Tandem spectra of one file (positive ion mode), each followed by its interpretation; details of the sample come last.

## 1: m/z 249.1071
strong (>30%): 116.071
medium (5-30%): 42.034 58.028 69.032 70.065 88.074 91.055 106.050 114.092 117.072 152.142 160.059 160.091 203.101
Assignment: C9H17N2O6+; most likely C9H16N2O6 as [M+H]+. No structure assigned. Likely class: Carboxylic acids and derivatives.
Candidates for C9H16N2O6 [M+H]+, with the chance of each: CC(NCCNC(CC(=O)O)C(=O)O)C(=O)O (in silico) (0.09); 2-[2-[bis(carboxymethyl)amino]ethyl-methylamino]acetic acid, CN(CCN(CC(=O)O)CC(=O)O)CC(=O)O (0.05); CC(N)C(=O)OC(C)C(=O)NC(CO)C(=O)O (in silico) (0.03); none of these (0.83)
Peak assignments: 42.034: C2H4N+; 58.028: C2H4NO+; 70.065: C4H8N+; 91.055: C7H7+; 106.050: C3H8NO3+; 114.092: C6H12NO+; 116.071: C5H10NO2+

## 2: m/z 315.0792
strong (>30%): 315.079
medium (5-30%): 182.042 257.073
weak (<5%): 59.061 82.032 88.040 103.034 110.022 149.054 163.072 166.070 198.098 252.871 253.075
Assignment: Likely EDTA, O=C(O)CN(CCN(CC(=O)O)CC(=O)O)CC(=O)O (C10H16N2O8, [M+Na]+). Likely class: Carboxylic acids and derivatives.
Candidates for C10H16N2O8 [M+Na]+, with the chance of each: EDTA, O=C(O)CN(CCN(CC(=O)O)CC(=O)O)CC(=O)O (0.71); O=COCN(CCN(CC(=O)O)CC(=O)O)CC(=O)O (0.04); none of these (0.25)
Peak assignments: 59.061: C2H7N2+; 88.040: C3H6NO2+; 110.022: C3H5NNaO2+; 163.072: C8H12NaO2+; 166.070: C5H12NO5+; 182.042: C6H9NNaO4+; 257.073: C8H14N2NaO6+ (C2H2O2 lost); 315.079: C10H16N2NaO8+ precursor

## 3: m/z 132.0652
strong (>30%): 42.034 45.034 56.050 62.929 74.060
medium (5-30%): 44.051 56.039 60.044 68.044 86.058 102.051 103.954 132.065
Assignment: C5H10NO3+; most likely C5H9NO3 as [M+H]+. No structure assigned.
Candidates for C5H9NO3 [M+H]+, with the chance of each: 3-(2-hydroxyethyl)-1,3-oxazolidin-5-one, O=C1CN(CCO)CO1 (0.06); 2-(1,3-oxazolidin-3-yl)acetic acid, O=C(O)CN1CCOC1 (0.06); none of these (0.88)
Peak assignments: 42.034: C2H4N+ (C3H6O3 lost); 45.034: C2H5O+ (C3H5NO2 lost); 56.050: C3H6N+ (C2H4O3 lost); 60.044: C2H6NO+ (C3H4O2 lost); 74.060: C3H8NO+ (C2H2O2 lost); 132.065: C5H10NO3+ precursor

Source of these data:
Source: Homo sapiens
Mass spectrometer: 6545 Q-TOF LC/MS
Study: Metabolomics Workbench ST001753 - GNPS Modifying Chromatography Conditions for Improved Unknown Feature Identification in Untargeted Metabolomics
Keywords: GNPS
